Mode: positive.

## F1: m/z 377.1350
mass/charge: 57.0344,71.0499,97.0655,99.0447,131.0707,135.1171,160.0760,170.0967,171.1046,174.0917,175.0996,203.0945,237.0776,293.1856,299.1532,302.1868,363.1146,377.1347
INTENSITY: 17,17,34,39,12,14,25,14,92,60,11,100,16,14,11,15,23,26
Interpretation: Candidate ion formulas, none certain: C18H21N2O7+ (87% of fragment height). Top candidate: [M+H]+ of C18H20N2O7. If C18H21N2O7+: main product ions: 237.0776 C12H13O5+, 160.0760 C10H10NO+, 135.1171 C10H15+, 131.0707 C6H11O3+, 99.0447 C5H7O2+, 97.0655 C6H9O+, 71.0499 C4H7O+, 57.0344 C3H5O+. RT 24.6 min.

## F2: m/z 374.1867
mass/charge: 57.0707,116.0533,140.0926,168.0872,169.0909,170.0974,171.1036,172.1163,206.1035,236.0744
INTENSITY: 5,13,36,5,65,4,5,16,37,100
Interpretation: Ion formula probably C23H24N3O2+. Much of the strong signal is not assigned to this ion. RT 24.6 min.

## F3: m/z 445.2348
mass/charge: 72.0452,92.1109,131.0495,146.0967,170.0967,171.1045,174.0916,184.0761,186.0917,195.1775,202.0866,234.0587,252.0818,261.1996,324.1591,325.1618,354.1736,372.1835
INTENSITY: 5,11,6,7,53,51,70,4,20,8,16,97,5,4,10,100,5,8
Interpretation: Fragments with one fitting formula: 146.0967 C10H12N+. RT 24.6 min.

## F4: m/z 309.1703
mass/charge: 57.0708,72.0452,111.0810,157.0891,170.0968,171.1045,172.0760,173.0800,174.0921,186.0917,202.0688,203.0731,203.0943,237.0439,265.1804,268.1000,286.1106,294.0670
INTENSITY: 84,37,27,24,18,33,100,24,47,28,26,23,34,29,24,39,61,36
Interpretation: Ion formula probably C17H25O5+. This spectrum alone may not be enough to confirm it. Much of the strong signal is not assigned to this ion. RT 24.6 min.

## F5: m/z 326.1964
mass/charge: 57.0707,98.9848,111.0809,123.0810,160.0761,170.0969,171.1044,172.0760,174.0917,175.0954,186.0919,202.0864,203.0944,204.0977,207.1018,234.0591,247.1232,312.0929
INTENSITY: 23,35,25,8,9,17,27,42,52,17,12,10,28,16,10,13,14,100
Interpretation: Fragments with one fitting formula: 123.0810 C8H11O+, 111.0809 C7H11O+, 57.0707 C4H9+. RT 24.6 min.

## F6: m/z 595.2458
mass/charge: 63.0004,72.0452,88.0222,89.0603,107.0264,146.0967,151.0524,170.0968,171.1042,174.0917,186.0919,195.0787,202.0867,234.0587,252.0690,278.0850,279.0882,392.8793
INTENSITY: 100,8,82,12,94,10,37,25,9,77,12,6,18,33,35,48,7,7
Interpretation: Fragments with one fitting formula: 146.0967 C10H12N+, 89.0603 C4H9O2+, 72.0452 C3H6NO+. RT 24.6 min.

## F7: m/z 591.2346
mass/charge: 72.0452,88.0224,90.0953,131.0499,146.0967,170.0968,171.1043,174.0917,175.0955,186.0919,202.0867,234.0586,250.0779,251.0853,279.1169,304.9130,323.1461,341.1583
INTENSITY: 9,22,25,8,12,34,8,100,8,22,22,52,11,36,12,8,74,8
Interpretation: Fragments with one fitting formula: 146.0967 C10H12N+, 72.0452 C3H6NO+. RT 24.6 min.

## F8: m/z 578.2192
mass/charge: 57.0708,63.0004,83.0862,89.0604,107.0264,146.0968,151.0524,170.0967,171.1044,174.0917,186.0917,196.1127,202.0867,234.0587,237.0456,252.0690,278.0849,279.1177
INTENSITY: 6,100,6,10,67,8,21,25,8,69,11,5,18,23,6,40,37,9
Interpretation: Fragments with one fitting formula: 146.0968 C10H12N+, 89.0604 C4H9O2+, 83.0862 C6H11+, 57.0708 C4H9+. RT 24.6 min.

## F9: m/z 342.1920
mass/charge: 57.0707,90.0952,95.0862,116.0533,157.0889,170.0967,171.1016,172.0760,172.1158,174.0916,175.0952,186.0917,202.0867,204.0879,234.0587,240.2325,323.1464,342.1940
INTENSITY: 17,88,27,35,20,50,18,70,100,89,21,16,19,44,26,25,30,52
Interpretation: Fragments with one fitting formula: 95.0862 C7H11+, 57.0707 C4H9+. RT 24.6 min.

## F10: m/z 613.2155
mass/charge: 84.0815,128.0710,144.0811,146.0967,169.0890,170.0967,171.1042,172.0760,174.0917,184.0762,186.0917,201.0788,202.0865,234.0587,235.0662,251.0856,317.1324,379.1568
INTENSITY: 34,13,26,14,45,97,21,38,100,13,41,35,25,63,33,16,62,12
annotation: C5H10N+,C6H10NO2+,C10H10N+,C10H12N+,C12H11N+•,-,-,C11H10NO+,-,-,C12H12NO+,C10H9N4O+,C12H12NO2+,C12H12NO2S+,C10H11N4OS+,C12H15N2O2S+,-,-
Interpretation: Tentatively CN(C)c1cccc2c(S(=O)(=O)NCCCCC(NS(=O)(=O)c3cccc4c(N(C)C)cccc34)C(=O)O)cccc12 (C30H36N4O6S2, [M+H]+). RT 24.6 min.
Chance of each structure for C30H36N4O6S2 [M+H]+: CN(C)c1cccc2c(S(=O)(=O)NCCCCC(NS(=O)(=O)c3cccc4c(N(C)C)cccc34)C(=O)O)cccc12 (56%) | something else (44%)

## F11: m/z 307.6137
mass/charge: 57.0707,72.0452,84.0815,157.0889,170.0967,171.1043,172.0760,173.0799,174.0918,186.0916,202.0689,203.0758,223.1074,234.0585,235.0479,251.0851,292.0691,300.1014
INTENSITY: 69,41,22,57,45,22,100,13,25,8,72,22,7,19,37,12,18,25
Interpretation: Fragments with one fitting formula: 84.0815 C5H10N+, 72.0452 C3H6NO+, 57.0707 C4H9+. RT 24.6 min.

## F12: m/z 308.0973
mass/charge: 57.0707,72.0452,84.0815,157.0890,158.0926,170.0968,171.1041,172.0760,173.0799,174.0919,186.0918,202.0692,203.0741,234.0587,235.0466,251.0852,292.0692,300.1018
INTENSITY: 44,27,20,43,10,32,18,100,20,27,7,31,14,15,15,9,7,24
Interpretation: Fragments with one fitting formula: 84.0815 C5H10N+, 72.0452 C3H6NO+, 57.0707 C4H9+. RT 24.6 min.

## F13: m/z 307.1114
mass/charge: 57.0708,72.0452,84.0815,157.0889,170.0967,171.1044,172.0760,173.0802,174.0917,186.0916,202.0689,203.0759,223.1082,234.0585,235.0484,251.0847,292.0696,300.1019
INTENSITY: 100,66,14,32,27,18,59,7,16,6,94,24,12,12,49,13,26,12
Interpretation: Candidate ion formulas, none certain: C15H19N2O3S+ (65% of fragment height). Top candidate: [M+H]+ of C15H18N2O3S. If C15H19N2O3S+: peaks explained: 223.1082 C11H15N2O3+, 202.0689 C12H12NS+, 186.0916 C12H12NO+, 172.0760 C11H10NO+, 84.0815 C5H10N+, 72.0452 C3H6NO+, 57.0708 C4H9+. RT 24.5 min.

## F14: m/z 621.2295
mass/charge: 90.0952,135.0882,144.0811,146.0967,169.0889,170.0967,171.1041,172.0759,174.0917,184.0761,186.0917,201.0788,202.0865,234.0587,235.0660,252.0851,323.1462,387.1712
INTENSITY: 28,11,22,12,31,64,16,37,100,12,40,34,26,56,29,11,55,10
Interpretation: Fragments with one fitting formula: 146.0967 C10H12N+, 144.0811 C10H10N+. RT 24.6 min.

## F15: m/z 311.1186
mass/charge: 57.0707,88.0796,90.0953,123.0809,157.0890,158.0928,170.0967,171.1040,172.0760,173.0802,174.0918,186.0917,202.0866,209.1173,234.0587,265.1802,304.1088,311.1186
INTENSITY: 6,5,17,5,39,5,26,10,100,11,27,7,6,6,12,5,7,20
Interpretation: Candidate ion formulas, none certain: C21H15N2O+ (55% of fragment height). Top candidate: [M+H]+ of C21H14N2O. Fragments with one fitting formula: 57.0707 C4H9+. RT 24.6 min.

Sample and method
Source given for the study: environmental samples
Method: amino acid targeted analysis
Material: fracking fluid
Study: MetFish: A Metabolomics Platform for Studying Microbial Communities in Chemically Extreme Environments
